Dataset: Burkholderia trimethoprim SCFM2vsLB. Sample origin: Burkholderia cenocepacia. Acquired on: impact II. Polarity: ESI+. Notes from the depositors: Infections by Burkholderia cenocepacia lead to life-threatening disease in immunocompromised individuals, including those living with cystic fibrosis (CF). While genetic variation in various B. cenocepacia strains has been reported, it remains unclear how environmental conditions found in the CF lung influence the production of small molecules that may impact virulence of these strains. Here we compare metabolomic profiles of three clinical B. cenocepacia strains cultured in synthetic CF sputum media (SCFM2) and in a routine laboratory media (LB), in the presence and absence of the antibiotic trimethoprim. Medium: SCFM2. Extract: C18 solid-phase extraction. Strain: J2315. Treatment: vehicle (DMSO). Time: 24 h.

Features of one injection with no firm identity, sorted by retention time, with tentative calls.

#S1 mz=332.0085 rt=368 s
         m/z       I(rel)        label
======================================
    219.9890           10 C10H6NOS2+
    235.0126           10
    240.0142            6 C10H10NO2S2+ (C2H4O2S lost)
    252.9690           57
    253.9723            8
    267.9927           27 C11H10NOS3+ (CH2O2 + H2O lost)
    270.9797           46
    286.0029          100 C11H12NO2S3+ (CH2O2 lost)
    313.9982            7 C12H12NO3S3+ (H2O lost)
    332.0085           80 C12H14NO4S3+ (precursor)
Best ion formula, uncertain: C12H14NO4S3+.

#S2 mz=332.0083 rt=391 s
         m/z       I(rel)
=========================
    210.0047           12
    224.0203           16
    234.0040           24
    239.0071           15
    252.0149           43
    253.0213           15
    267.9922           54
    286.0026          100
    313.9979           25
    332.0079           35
Losses from the precursor: H2O to 313.9979, CH2O2 to 286.0026, CH2O2 + H2O to 267.9922. Candidate ion formulas, none certain: C11H10NO9S+, score 0.15; C8H14NO9S2+, score 0.13.

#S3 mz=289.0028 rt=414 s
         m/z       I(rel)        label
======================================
    123.0265            7     C7H7S+
    138.0502            6
    171.0301            9   C8H11S2+
    184.0015            8
    199.0252           28 C9H11OS2+ (C2H2O2S lost)
    211.9968           39
    227.0202           17 C10H11O2S2+ (CH2OS lost)
    230.9611           15 C8H7O2S3+ (C3H6O lost)
    245.9845           18
    261.0077          100 C10H13O2S3+ (CO lost)
C11H13O3S3+; most likely C11H12O3S3 as [M+H]+. No structure assigned.
Chance of each structure for C11H14O4S3 [M+H-H2O]+: CSc1c(O)c(SC)c(SC)c(O)c1CC(=O)O, p=0.11 | other, p=0.89
